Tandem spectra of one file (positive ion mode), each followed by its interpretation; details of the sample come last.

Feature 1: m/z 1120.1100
597.0505 , 231
579.0408 , 38
573.0505 , 43
495.0190 , 1000
477.0096 , 64
471.0198 , 52 (C21H11O13+)
469.0414 , 62 (C22H13O12+)
467.0207 , 24
453.0083 , 219
451.0312 , 26
449.0134 , 29
427.0286 , 58 (C20H11O11+)
303.0133 , 127
195.0286 , 43 (C9H7O5+)
193.0133 , 28
Ion C48H34NO31+, likely [M+NH4]+ of C48H30O31; structure open. Estimated probability 0.71. tR 149 s.
Chance of each structure for C48H30O31 [M+NH4]+: O=C(O)c1cc(O)c(O)c(O)c1Oc1cc2c(c(O)c1O)-c1c(cc(O)c(O)c1O)C(=O)OCC1OC(=O)c3cc(O)c(O)c(O)c3-c3c(O)c(O)c(O)c4c3C(=O)OC(C1OC2=O)C1OC(=O)c2c-4c(O)c(O)c(O)c2C1O (0.16) | O=C(O)c1cc(O)c(O)c(O)c1Oc1c(O)cc2c(c1O)-c1c(cc(O)c(O)c1O)C(=O)OCC1OC(=O)c3cc(O)c(O)c(O)c3-c3c(O)c(O)c(O)c4c3C(=O)OC(C1OC2=O)C1OC(=O)c2c-4c(O)c(O)c(O)c2C1O (0.04) | something else (0.80)

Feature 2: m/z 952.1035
633.0712 , 93 (C27H21O18+)
615.0615 , 99 (C27H19O17+)
597.0500 , 67 (C27H17O16+)
553.0600 , 86
535.0511 , 335 (C26H15O13+)
523.0493 , 129
517.0401 , 279
507.0559 , 73 (C25H15O12+)
505.0395 , 278
495.0184 , 447
493.0408 , 225 (C24H13O12+)
489.0446 , 100
469.0403 , 1000 (C22H13O12+)
467.0255 , 80
463.0284 , 41
457.0401 , 42 (C21H13O12+)
455.0241 , 338 (C21H11O12+)
453.0008 , 44 (C10H13O20+)
451.0284 , 209
439.0292 , 539 (C21H11O11+)
437.0122 , 339
427.0290 , 47 (C20H11O11+)
303.0133 , 416
277.0341 , 564 (C13H9O7+)
276.0263 , 114 (C13H8O7+•)
195.0290 , 55 (C9H7O5+)
166.0863 , 89 (C9H12NO2+)
120.0809 , 75
Tentatively Castalagin, O=C1OCC2OC(=O)c3cc(O)c(O)c(O)c3-c3c(O)c(O)c(O)c4c3C(=O)OC(C2OC(=O)c2cc(O)c(O)c(O)c2-c2c1cc(O)c(O)c2O)C1OC(=O)c2c-4c(O)c(O)c(O)c2C1O or a related isomer (C41H26O26, [M+NH4]+). Class: Tannins. Estimated probability 0.52. tR 122 s.
Chance of each structure for C41H26O26 [M+NH4]+: Castalagin, O=C1OCC2OC(=O)c3cc(O)c(O)c(O)c3-c3c(O)c(O)c(O)c4c3C(=O)OC(C2OC(=O)c2cc(O)c(O)c(O)c2-c2c1cc(O)c(O)c2O)C1OC(=O)c2c-4c(O)c(O)c(O)c2C1O (0.38) | O=C1OCC2OC(=O)c3cc(O)c(O)c(O)c3-c3c(O)c(O)c(O)c4c3C(=O)OC(C2OC(=O)c2cc(O)c(O)c(O)c2-c2cc1c(O)c(O)c2O)C1OC(=O)c2c-4c(O)c(O)c(O)c2C1O (0.04) | O=C1OC2C(COC(=O)c3cc(O)c(O)c(O)c3-c3cc1c(O)c(O)c3O)OC(=O)c1cc(O)c(O)c(O)c1-c1c(O)c(O)c(O)c3c1C(=O)OC2C1OC(=O)c2c-3c(O)c(O)c(O)c2C1O (0.04) | something else (0.54)

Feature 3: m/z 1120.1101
1086.2566 , 38
1045.4418 , 29
1042.6823 , 31
947.7234 , 27
747.2556 , 40
597.0500 , 250
579.0366 , 36
573.0518 , 75
495.0191 , 1000
477.0076 , 51
471.0190 , 78 (C21H11O13+)
469.0367 , 62
453.0090 , 255
449.0112 , 33
439.0296 , 37
427.0284 , 68
303.0116 , 141
202.0952 , 26
195.0292 , 47 (C9H7O5+)
166.0849 , 37
Ion C48H34NO31+, likely [M+NH4]+ of C48H30O31; structure open. Class: Tannins. Estimated probability 0.71. tR 154 s.
Chance of each structure for C48H30O31 [M+NH4]+: O=C(O)c1cc(O)c(O)c(O)c1Oc1cc2c(c(O)c1O)-c1c(cc(O)c(O)c1O)C(=O)OCC1OC(=O)c3cc(O)c(O)c(O)c3-c3c(O)c(O)c(O)c4c3C(=O)OC(C1OC2=O)C1OC(=O)c2c-4c(O)c(O)c(O)c2C1O (0.16) | O=C(O)c1cc(O)c(O)c(O)c1Oc1c(O)cc2c(c1O)-c1c(cc(O)c(O)c1O)C(=O)OCC1OC(=O)c3cc(O)c(O)c(O)c3-c3c(O)c(O)c(O)c4c3C(=O)OC(C1OC2=O)C1OC(=O)c2c-4c(O)c(O)c(O)c2C1O (0.04) | something else (0.80)

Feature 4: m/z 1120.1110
699.3487 , 28
695.9977 , 35
670.9465 , 32
597.0525 , 217
573.0531 , 48
495.0192 , 1000
477.0080 , 101
471.0188 , 64 (C21H11O13+)
469.0395 , 64 (C22H13O12+)
453.0081 , 166
451.0267 , 34
427.0310 , 74 (C20H11O11+)
337.3282 , 62
303.0129 , 121
204.1612 , 31
195.0288 , 51 (C9H7O5+)
Ion C48H34NO31+, likely [M+NH4]+ of C48H30O31; structure open. Class: Tannins. Estimated probability 0.71. tR 146 s.
Chance of each structure for C48H30O31 [M+NH4]+: O=C(O)c1cc(O)c(O)c(O)c1Oc1cc2c(c(O)c1O)-c1c(cc(O)c(O)c1O)C(=O)OCC1OC(=O)c3cc(O)c(O)c(O)c3-c3c(O)c(O)c(O)c4c3C(=O)OC(C1OC2=O)C1OC(=O)c2c-4c(O)c(O)c(O)c2C1O (0.16) | O=C(O)c1cc(O)c(O)c(O)c1Oc1c(O)cc2c(c1O)-c1c(cc(O)c(O)c1O)C(=O)OCC1OC(=O)c3cc(O)c(O)c(O)c3-c3c(O)c(O)c(O)c4c3C(=O)OC(C1OC2=O)C1OC(=O)c2c-4c(O)c(O)c(O)c2C1O (0.04) | something else (0.80)

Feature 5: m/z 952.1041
633.0708 , 87 (C27H21O18+)
615.0696 , 115
597.0523 , 68 (C27H17O16+)
553.0606 , 95
535.0504 , 362 (C26H15O13+)
523.0500 , 102
517.0397 , 300
507.0557 , 97 (C25H15O12+)
505.0416 , 268 (C25H13O12+)
495.0178 , 494
493.0395 , 243
489.0451 , 64 (C25H13O11+)
475.0298 , 52
469.0400 , 1000 (C22H13O12+)
467.0244 , 66
463.0289 , 74
455.0235 , 374 (C21H11O12+)
453.0005 , 122 (C10H13O20+)
451.0296 , 253
441.0458 , 51 (C21H13O11+)
439.0288 , 473 (C21H11O11+)
437.0139 , 313
303.0132 , 420
277.0342 , 491 (C13H9O7+)
276.0266 , 139 (C13H8O7+•)
275.0174 , 52
195.0291 , 70 (C9H7O5+)
120.0807 , 57
Tentatively Castalagin, O=C1OCC2OC(=O)c3cc(O)c(O)c(O)c3-c3c(O)c(O)c(O)c4c3C(=O)OC(C2OC(=O)c2cc(O)c(O)c(O)c2-c2c1cc(O)c(O)c2O)C1OC(=O)c2c-4c(O)c(O)c(O)c2C1O or a related isomer (C41H26O26, [M+NH4]+). Estimated probability 0.52. tR 123 s.
Chance of each structure for C41H26O26 [M+NH4]+: Castalagin, O=C1OCC2OC(=O)c3cc(O)c(O)c(O)c3-c3c(O)c(O)c(O)c4c3C(=O)OC(C2OC(=O)c2cc(O)c(O)c(O)c2-c2c1cc(O)c(O)c2O)C1OC(=O)c2c-4c(O)c(O)c(O)c2C1O (0.38) | O=C1OCC2OC(=O)c3cc(O)c(O)c(O)c3-c3c(O)c(O)c(O)c4c3C(=O)OC(C2OC(=O)c2cc(O)c(O)c(O)c2-c2cc1c(O)c(O)c2O)C1OC(=O)c2c-4c(O)c(O)c(O)c2C1O (0.04) | O=C1OC2C(COC(=O)c3cc(O)c(O)c(O)c3-c3cc1c(O)c(O)c3O)OC(=O)c1cc(O)c(O)c(O)c1-c1c(O)c(O)c(O)c3c1C(=O)OC2C1OC(=O)c2c-3c(O)c(O)c(O)c2C1O (0.04) | something else (0.54)

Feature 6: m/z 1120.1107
1025.3678 , 36
983.2646 , 40
932.2051 , 37
597.0527 , 221
573.0491 , 62
495.0191 , 1000
477.0076 , 60
471.0168 , 70
469.0388 , 61
467.0249 , 37
453.0083 , 188
427.0319 , 62
337.3732 , 36
337.3154 , 85
303.0131 , 80
241.2567 , 31
195.0295 , 53 (C9H7O5+)
Ion C48H34NO31+, likely [M+NH4]+ of C48H30O31; structure open. Class: Tannins. Estimated probability 0.70. tR 145 s.
Chance of each structure for C48H30O31 [M+NH4]+: O=C(O)c1cc(O)c(O)c(O)c1Oc1cc2c(c(O)c1O)-c1c(cc(O)c(O)c1O)C(=O)OCC1OC(=O)c3cc(O)c(O)c(O)c3-c3c(O)c(O)c(O)c4c3C(=O)OC(C1OC2=O)C1OC(=O)c2c-4c(O)c(O)c(O)c2C1O (0.16) | O=C(O)c1cc(O)c(O)c(O)c1Oc1c(O)cc2c(c1O)-c1c(cc(O)c(O)c1O)C(=O)OCC1OC(=O)c3cc(O)c(O)c(O)c3-c3c(O)c(O)c(O)c4c3C(=O)OC(C1OC2=O)C1OC(=O)c2c-4c(O)c(O)c(O)c2C1O (0.04) | something else (0.80)

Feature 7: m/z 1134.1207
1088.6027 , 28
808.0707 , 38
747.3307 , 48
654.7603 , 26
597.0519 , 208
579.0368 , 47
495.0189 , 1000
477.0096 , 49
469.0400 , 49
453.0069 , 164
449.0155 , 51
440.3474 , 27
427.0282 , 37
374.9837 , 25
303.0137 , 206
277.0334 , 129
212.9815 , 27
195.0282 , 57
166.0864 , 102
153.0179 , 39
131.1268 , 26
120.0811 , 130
Small ions: 166.0864 C9H12NO2+, 120.0811 C8H10N+. No confident formula. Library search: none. tR 120 s.

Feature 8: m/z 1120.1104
747.3171 , 23
597.0496 , 241
579.0390 , 26
573.0490 , 54
495.0191 , 1000
477.0075 , 65
471.0193 , 49 (C21H11O13+)
469.0408 , 76 (C22H13O12+)
467.0247 , 24
453.0084 , 204
449.0153 , 24
427.0287 , 53 (C20H11O11+)
303.0130 , 127
195.0288 , 45 (C9H7O5+)
193.0131 , 34
Ion C48H34NO31+, likely [M+NH4]+ of C48H30O31; structure open. Class: Tannins. Estimated probability 0.71. tR 152 s.
Chance of each structure for C48H30O31 [M+NH4]+: O=C(O)c1cc(O)c(O)c(O)c1Oc1cc2c(c(O)c1O)-c1c(cc(O)c(O)c1O)C(=O)OCC1OC(=O)c3cc(O)c(O)c(O)c3-c3c(O)c(O)c(O)c4c3C(=O)OC(C1OC2=O)C1OC(=O)c2c-4c(O)c(O)c(O)c2C1O (0.16) | O=C(O)c1cc(O)c(O)c(O)c1Oc1c(O)cc2c(c1O)-c1c(cc(O)c(O)c1O)C(=O)OCC1OC(=O)c3cc(O)c(O)c(O)c3-c3c(O)c(O)c(O)c4c3C(=O)OC(C1OC2=O)C1OC(=O)c2c-4c(O)c(O)c(O)c2C1O (0.04) | something else (0.80)

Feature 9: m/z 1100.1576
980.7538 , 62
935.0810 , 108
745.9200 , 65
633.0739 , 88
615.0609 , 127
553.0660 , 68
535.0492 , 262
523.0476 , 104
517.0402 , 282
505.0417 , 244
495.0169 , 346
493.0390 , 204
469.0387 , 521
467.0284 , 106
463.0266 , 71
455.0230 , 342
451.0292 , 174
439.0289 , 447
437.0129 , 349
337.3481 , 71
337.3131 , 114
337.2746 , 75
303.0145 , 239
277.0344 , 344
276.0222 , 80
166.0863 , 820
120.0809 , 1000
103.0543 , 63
Small ions: 166.0863 C9H12NO2+, 120.0809 C8H10N+, 103.0543 C8H7+. No confident formula. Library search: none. tR 154 s.

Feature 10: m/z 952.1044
633.0730 , 161 (C27H21O18+)
615.0608 , 173 (C27H19O17+)
561.0280 , 95
553.0640 , 133 (C29H15NO11+•)
535.0506 , 639 (C26H15O13+)
523.0504 , 162
517.0399 , 550
507.0580 , 92
505.0403 , 474 (C25H13O12+)
495.0181 , 529
493.0410 , 460 (C24H13O12+)
489.0464 , 158 (C25H13O11+)
471.0349 , 89
469.0404 , 917 (C22H13O12+)
467.0253 , 164
465.0461 , 84 (C23H13O11+)
463.0262 , 105
455.0233 , 725
451.0302 , 346
447.0377 , 83
439.0294 , 1000 (C21H11O11+)
437.0128 , 532
427.0326 , 84
303.0134 , 650
277.0339 , 872 (C13H9O7+)
276.0266 , 141 (C13H8O7+•)
275.0170 , 85
195.0282 , 125 (C9H7O5+)
Tentatively Castalagin, O=C1OCC2OC(=O)c3cc(O)c(O)c(O)c3-c3c(O)c(O)c(O)c4c3C(=O)OC(C2OC(=O)c2cc(O)c(O)c(O)c2-c2c1cc(O)c(O)c2O)C1OC(=O)c2c-4c(O)c(O)c(O)c2C1O or a related isomer (C41H26O26, [M+NH4]+). Class: Tannins. Estimated probability 0.52. tR 151 s.
Chance of each structure for C41H26O26 [M+NH4]+: Castalagin, O=C1OCC2OC(=O)c3cc(O)c(O)c(O)c3-c3c(O)c(O)c(O)c4c3C(=O)OC(C2OC(=O)c2cc(O)c(O)c(O)c2-c2c1cc(O)c(O)c2O)C1OC(=O)c2c-4c(O)c(O)c(O)c2C1O (0.38) | O=C1OCC2OC(=O)c3cc(O)c(O)c(O)c3-c3c(O)c(O)c(O)c4c3C(=O)OC(C2OC(=O)c2cc(O)c(O)c(O)c2-c2cc1c(O)c(O)c2O)C1OC(=O)c2c-4c(O)c(O)c(O)c2C1O (0.04) | O=C1OC2C(COC(=O)c3cc(O)c(O)c(O)c3-c3cc1c(O)c(O)c3O)OC(=O)c1cc(O)c(O)c(O)c1-c1c(O)c(O)c(O)c3c1C(=O)OC2C1OC(=O)c2c-3c(O)c(O)c(O)c2C1O (0.04) | something else (0.54)

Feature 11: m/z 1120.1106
597.0500 , 238
579.0372 , 41
573.0497 , 57
495.0190 , 1000
477.0092 , 63
471.0193 , 60 (C21H11O13+)
469.0389 , 63
453.0078 , 197
451.0305 , 33
449.0149 , 37
427.0294 , 58 (C20H11O11+)
303.0132 , 119
195.0281 , 49 (C9H7O5+)
193.0134 , 23
Ion C48H34NO31+, likely [M+NH4]+ of C48H30O31; structure open. Class: Tannins. Estimated probability 0.71. tR 147 s.
Chance of each structure for C48H30O31 [M+NH4]+: O=C(O)c1cc(O)c(O)c(O)c1Oc1cc2c(c(O)c1O)-c1c(cc(O)c(O)c1O)C(=O)OCC1OC(=O)c3cc(O)c(O)c(O)c3-c3c(O)c(O)c(O)c4c3C(=O)OC(C1OC2=O)C1OC(=O)c2c-4c(O)c(O)c(O)c2C1O (0.16) | O=C(O)c1cc(O)c(O)c(O)c1Oc1c(O)cc2c(c1O)-c1c(cc(O)c(O)c1O)C(=O)OCC1OC(=O)c3cc(O)c(O)c(O)c3-c3c(O)c(O)c(O)c4c3C(=O)OC(C1OC2=O)C1OC(=O)c2c-4c(O)c(O)c(O)c2C1O (0.04) | something else (0.80)

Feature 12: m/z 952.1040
633.0728 , 149 (C27H21O18+)
615.0612 , 178 (C27H19O17+)
597.0500 , 105 (C27H17O16+)
553.0596 , 129
535.0507 , 627 (C26H15O13+)
523.0505 , 176
517.0399 , 547
507.0560 , 138 (C25H15O12+)
505.0395 , 576
495.0182 , 552
493.0401 , 491 (C24H13O12+)
489.0446 , 173
469.0399 , 1000 (C22H13O12+)
467.0235 , 168
465.0575 , 80
463.0267 , 127
461.0535 , 91
455.0238 , 738 (C21H11O12+)
453.0479 , 90
451.0283 , 341
441.0428 , 92
439.0291 , 887 (C21H11O11+)
437.0128 , 670
427.0280 , 78
303.0132 , 729
277.0340 , 938 (C13H9O7+)
276.0262 , 163 (C13H8O7+•)
275.0183 , 94 (C13H7O7+)
Tentatively Castalagin, O=C1OCC2OC(=O)c3cc(O)c(O)c(O)c3-c3c(O)c(O)c(O)c4c3C(=O)OC(C2OC(=O)c2cc(O)c(O)c(O)c2-c2c1cc(O)c(O)c2O)C1OC(=O)c2c-4c(O)c(O)c(O)c2C1O or a related isomer (C41H26O26, [M+NH4]+). Class: Tannins. Estimated probability 0.52. tR 156 s.
Chance of each structure for C41H26O26 [M+NH4]+: Castalagin, O=C1OCC2OC(=O)c3cc(O)c(O)c(O)c3-c3c(O)c(O)c(O)c4c3C(=O)OC(C2OC(=O)c2cc(O)c(O)c(O)c2-c2c1cc(O)c(O)c2O)C1OC(=O)c2c-4c(O)c(O)c(O)c2C1O (0.38) | O=C1OCC2OC(=O)c3cc(O)c(O)c(O)c3-c3c(O)c(O)c(O)c4c3C(=O)OC(C2OC(=O)c2cc(O)c(O)c(O)c2-c2cc1c(O)c(O)c2O)C1OC(=O)c2c-4c(O)c(O)c(O)c2C1O (0.04) | O=C1OC2C(COC(=O)c3cc(O)c(O)c(O)c3-c3cc1c(O)c(O)c3O)OC(=O)c1cc(O)c(O)c(O)c1-c1c(O)c(O)c(O)c3c1C(=O)OC2C1OC(=O)c2c-3c(O)c(O)c(O)c2C1O (0.04) | something else (0.54)

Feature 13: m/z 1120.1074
1053.3333 , 58
924.7914 , 52
667.5894 , 61
604.9773 , 52
597.0518 , 273
495.0192 , 1000
477.0105 , 108
471.0218 , 91
469.0378 , 107
453.0104 , 245
427.0321 , 85
337.2862 , 67
337.2530 , 60
303.0139 , 110
275.3465 , 56
166.0863 , 74 (C9H12NO2+)
120.0813 , 92
Ion formula probably C48H34NO31+. Class: Tannins. Estimated probability 0.73. tR 155 s.

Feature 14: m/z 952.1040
633.0722 , 223 (C27H21O18+)
615.0622 , 213 (C27H19O17+)
597.0513 , 123 (C27H17O16+)
553.0618 , 173 (C26H17O14+)
535.0506 , 615 (C26H15O13+)
523.0507 , 209
517.0396 , 612
507.0579 , 147
505.0399 , 570 (C25H13O12+)
495.0184 , 583
493.0401 , 532 (C24H13O12+)
489.0446 , 191
475.0305 , 85
471.0346 , 109
469.0403 , 1000 (C22H13O12+)
467.0199 , 131
465.0457 , 96 (C23H13O11+)
463.0245 , 97
455.0240 , 725 (C21H11O12+)
451.0287 , 411
441.0444 , 82 (C21H13O11+)
439.0293 , 874 (C21H11O11+)
437.0134 , 663
427.0283 , 88
303.0133 , 909
277.0340 , 916 (C13H9O7+)
276.0262 , 133 (C13H8O7+•)
275.0182 , 111 (C13H7O7+)
Tentatively Castalagin, O=C1OCC2OC(=O)c3cc(O)c(O)c(O)c3-c3c(O)c(O)c(O)c4c3C(=O)OC(C2OC(=O)c2cc(O)c(O)c(O)c2-c2c1cc(O)c(O)c2O)C1OC(=O)c2c-4c(O)c(O)c(O)c2C1O or a related isomer (C41H26O26, [M+NH4]+). Class: Tannins. Estimated probability 0.52. tR 159 s.
Chance of each structure for C41H26O26 [M+NH4]+: Castalagin, O=C1OCC2OC(=O)c3cc(O)c(O)c(O)c3-c3c(O)c(O)c(O)c4c3C(=O)OC(C2OC(=O)c2cc(O)c(O)c(O)c2-c2c1cc(O)c(O)c2O)C1OC(=O)c2c-4c(O)c(O)c(O)c2C1O (0.38) | O=C1OCC2OC(=O)c3cc(O)c(O)c(O)c3-c3c(O)c(O)c(O)c4c3C(=O)OC(C2OC(=O)c2cc(O)c(O)c(O)c2-c2cc1c(O)c(O)c2O)C1OC(=O)c2c-4c(O)c(O)c(O)c2C1O (0.04) | O=C1OC2C(COC(=O)c3cc(O)c(O)c(O)c3-c3cc1c(O)c(O)c3O)OC(=O)c1cc(O)c(O)c(O)c1-c1c(O)c(O)c(O)c3c1C(=O)OC2C1OC(=O)c2c-3c(O)c(O)c(O)c2C1O (0.04) | something else (0.54)

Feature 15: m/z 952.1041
633.0684 , 169
615.0617 , 226 (C27H19O17+)
597.0519 , 86 (C27H17O16+)
553.0612 , 164 (C26H17O14+)
535.0489 , 510
523.0515 , 148
517.0389 , 471
507.0572 , 116 (C25H15O12+)
505.0387 , 530
499.0316 , 88
495.0178 , 542
493.0395 , 523
489.0444 , 164
480.9997 , 88
471.0351 , 87
469.0398 , 1000 (C22H13O12+)
467.0240 , 159
463.0291 , 88
455.0240 , 827 (C21H11O12+)
451.0286 , 377
441.0507 , 96
439.0295 , 911 (C21H11O11+)
437.0136 , 747
421.0168 , 95
303.0133 , 764
277.0339 , 895 (C13H9O7+)
276.0268 , 154 (C13H8O7+•)
275.0192 , 132 (C13H7O7+)
Tentatively Castalagin, O=C1OCC2OC(=O)c3cc(O)c(O)c(O)c3-c3c(O)c(O)c(O)c4c3C(=O)OC(C2OC(=O)c2cc(O)c(O)c(O)c2-c2c1cc(O)c(O)c2O)C1OC(=O)c2c-4c(O)c(O)c(O)c2C1O or a related isomer (C41H26O26, [M+NH4]+). Class: Tannins. Estimated probability 0.52. tR 152 s.
Chance of each structure for C41H26O26 [M+NH4]+: Castalagin, O=C1OCC2OC(=O)c3cc(O)c(O)c(O)c3-c3c(O)c(O)c(O)c4c3C(=O)OC(C2OC(=O)c2cc(O)c(O)c(O)c2-c2c1cc(O)c(O)c2O)C1OC(=O)c2c-4c(O)c(O)c(O)c2C1O (0.38) | O=C1OCC2OC(=O)c3cc(O)c(O)c(O)c3-c3c(O)c(O)c(O)c4c3C(=O)OC(C2OC(=O)c2cc(O)c(O)c(O)c2-c2cc1c(O)c(O)c2O)C1OC(=O)c2c-4c(O)c(O)c(O)c2C1O (0.04) | O=C1OC2C(COC(=O)c3cc(O)c(O)c(O)c3-c3cc1c(O)c(O)c3O)OC(=O)c1cc(O)c(O)c(O)c1-c1c(O)c(O)c(O)c3c1C(=O)OC2C1OC(=O)c2c-3c(O)c(O)c(O)c2C1O (0.04) | something else (0.54)

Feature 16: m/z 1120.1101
597.0503 , 229
579.0411 , 32
573.0498 , 62
495.0190 , 1000
477.0074 , 66
471.0160 , 56
469.0401 , 63 (C22H13O12+)
453.0085 , 218
451.0291 , 33
449.0110 , 33
427.0294 , 53 (C20H11O11+)
303.0130 , 128
195.0289 , 52 (C9H7O5+)
193.0135 , 22
Ion C48H34NO31+, likely [M+NH4]+ of C48H30O31; structure open. Class: Tannins. Estimated probability 0.71. tR 151 s.
Chance of each structure for C48H30O31 [M+NH4]+: O=C(O)c1cc(O)c(O)c(O)c1Oc1cc2c(c(O)c1O)-c1c(cc(O)c(O)c1O)C(=O)OCC1OC(=O)c3cc(O)c(O)c(O)c3-c3c(O)c(O)c(O)c4c3C(=O)OC(C1OC2=O)C1OC(=O)c2c-4c(O)c(O)c(O)c2C1O (0.16) | O=C(O)c1cc(O)c(O)c(O)c1Oc1c(O)cc2c(c1O)-c1c(cc(O)c(O)c1O)C(=O)OCC1OC(=O)c3cc(O)c(O)c(O)c3-c3c(O)c(O)c(O)c4c3C(=O)OC(C1OC2=O)C1OC(=O)c2c-4c(O)c(O)c(O)c2C1O (0.04) | something else (0.80)

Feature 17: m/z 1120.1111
685.5989 , 23
597.4901 , 24
597.0516 , 224
579.0394 , 21
573.0526 , 60
495.0190 , 1000
477.0071 , 89
471.0198 , 54 (C21H11O13+)
469.0389 , 75 (C22H13O12+)
453.0079 , 199
451.0304 , 23
439.0280 , 22
427.0299 , 56 (C20H11O11+)
371.7863 , 20
303.0133 , 125
195.0293 , 59 (C9H7O5+)
193.0134 , 31
Ion C48H34NO31+, likely [M+NH4]+ of C48H30O31; structure open. Class: Tannins. Estimated probability 0.71. tR 146 s.
Chance of each structure for C48H30O31 [M+NH4]+: O=C(O)c1cc(O)c(O)c(O)c1Oc1cc2c(c(O)c1O)-c1c(cc(O)c(O)c1O)C(=O)OCC1OC(=O)c3cc(O)c(O)c(O)c3-c3c(O)c(O)c(O)c4c3C(=O)OC(C1OC2=O)C1OC(=O)c2c-4c(O)c(O)c(O)c2C1O (0.16) | O=C(O)c1cc(O)c(O)c(O)c1Oc1c(O)cc2c(c1O)-c1c(cc(O)c(O)c1O)C(=O)OCC1OC(=O)c3cc(O)c(O)c(O)c3-c3c(O)c(O)c(O)c4c3C(=O)OC(C1OC2=O)C1OC(=O)c2c-4c(O)c(O)c(O)c2C1O (0.04) | something else (0.80)

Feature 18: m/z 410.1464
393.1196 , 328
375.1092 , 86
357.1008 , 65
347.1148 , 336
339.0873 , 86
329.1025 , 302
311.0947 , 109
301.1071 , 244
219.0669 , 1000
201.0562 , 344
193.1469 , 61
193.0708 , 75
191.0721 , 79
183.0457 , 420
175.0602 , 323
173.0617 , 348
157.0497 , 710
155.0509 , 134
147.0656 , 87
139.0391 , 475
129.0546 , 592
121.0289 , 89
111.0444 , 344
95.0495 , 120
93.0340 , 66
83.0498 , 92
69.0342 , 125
Neutral losses: NH3 to 393.1196. Small ions: 157.0497 C7H9O4+, 147.0656 C6H11O4+, 139.0391 C7H7O3+, 129.0546 C6H9O3+, 111.0444 C6H7O2+, 95.0495 C6H7O+. No confident formula. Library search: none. tR 123 s.

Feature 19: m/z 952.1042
633.0724 , 187 (C27H21O18+)
615.0612 , 185 (C27H19O17+)
597.0504 , 99 (C27H17O16+)
553.0615 , 146 (C26H17O14+)
535.0507 , 614 (C26H15O13+)
523.0510 , 221
517.0397 , 546
507.0587 , 133
505.0400 , 623 (C25H13O12+)
495.0182 , 620
493.0400 , 505 (C24H13O12+)
489.0455 , 218 (C25H13O11+)
469.0399 , 1000 (C22H13O12+)
467.0220 , 172
465.0455 , 99 (C23H13O11+)
463.0272 , 112
455.0243 , 795 (C21H11O12+)
453.0481 , 79
451.0287 , 401
441.0458 , 78 (C21H13O11+)
439.0290 , 910 (C21H11O11+)
437.0129 , 696
427.0283 , 82
303.0133 , 842
277.0341 , 951 (C13H9O7+)
276.0262 , 149 (C13H8O7+•)
275.0183 , 88 (C13H7O7+)
195.0291 , 81 (C9H7O5+)
Tentatively Castalagin, O=C1OCC2OC(=O)c3cc(O)c(O)c(O)c3-c3c(O)c(O)c(O)c4c3C(=O)OC(C2OC(=O)c2cc(O)c(O)c(O)c2-c2c1cc(O)c(O)c2O)C1OC(=O)c2c-4c(O)c(O)c(O)c2C1O or a related isomer (C41H26O26, [M+NH4]+). Class: Tannins. Estimated probability 0.52. tR 155 s.
Chance of each structure for C41H26O26 [M+NH4]+: Castalagin, O=C1OCC2OC(=O)c3cc(O)c(O)c(O)c3-c3c(O)c(O)c(O)c4c3C(=O)OC(C2OC(=O)c2cc(O)c(O)c(O)c2-c2c1cc(O)c(O)c2O)C1OC(=O)c2c-4c(O)c(O)c(O)c2C1O (0.38) | O=C1OCC2OC(=O)c3cc(O)c(O)c(O)c3-c3c(O)c(O)c(O)c4c3C(=O)OC(C2OC(=O)c2cc(O)c(O)c(O)c2-c2cc1c(O)c(O)c2O)C1OC(=O)c2c-4c(O)c(O)c(O)c2C1O (0.04) | O=C1OC2C(COC(=O)c3cc(O)c(O)c(O)c3-c3cc1c(O)c(O)c3O)OC(=O)c1cc(O)c(O)c(O)c1-c1c(O)c(O)c(O)c3c1C(=O)OC2C1OC(=O)c2c-3c(O)c(O)c(O)c2C1O (0.04) | something else (0.54)

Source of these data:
Species: Quercus suber
Instrument: Orbitrap Fusion
Sample: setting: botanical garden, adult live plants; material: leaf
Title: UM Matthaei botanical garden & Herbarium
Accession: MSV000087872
